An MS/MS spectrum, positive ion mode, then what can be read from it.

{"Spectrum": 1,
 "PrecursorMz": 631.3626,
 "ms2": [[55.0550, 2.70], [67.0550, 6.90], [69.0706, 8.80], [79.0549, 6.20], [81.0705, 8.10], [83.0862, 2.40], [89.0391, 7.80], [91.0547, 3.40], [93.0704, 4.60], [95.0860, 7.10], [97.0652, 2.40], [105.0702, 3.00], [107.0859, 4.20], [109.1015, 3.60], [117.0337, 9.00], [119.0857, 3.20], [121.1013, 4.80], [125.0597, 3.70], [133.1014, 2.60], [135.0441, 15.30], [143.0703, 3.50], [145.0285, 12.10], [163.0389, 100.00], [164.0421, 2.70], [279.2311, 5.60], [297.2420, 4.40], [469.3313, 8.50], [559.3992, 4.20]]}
Ion formula probably C39H51O7+. Collision energy 27.5.
Peak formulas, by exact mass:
  m/z 469.3313 C30H45O4+ (C9H6O3 lost)
  m/z 297.2420 C18H33O3+
  m/z 163.0389 C9H7O3+
  m/z 145.0285 C9H5O2+
  m/z 135.0441 C8H7O2+
  m/z 121.1013 C9H13+
  m/z 117.0337 C8H5O+
  m/z 107.0859 C8H11+
  m/z 95.0860 C7H11+
  m/z 93.0704 C7H9+
  m/z 89.0391 C7H5+
  m/z 81.0705 C6H9+
  m/z 79.0549 C6H7+
  m/z 69.0706 C5H9+
  m/z 67.0550 C5H7+

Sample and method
Species named by the depositors: Callistemon rigidus
Instrument: Q Exactive
Project: Reference metabolome of Callistemon rigidus, several tissues, redundant spectra removed
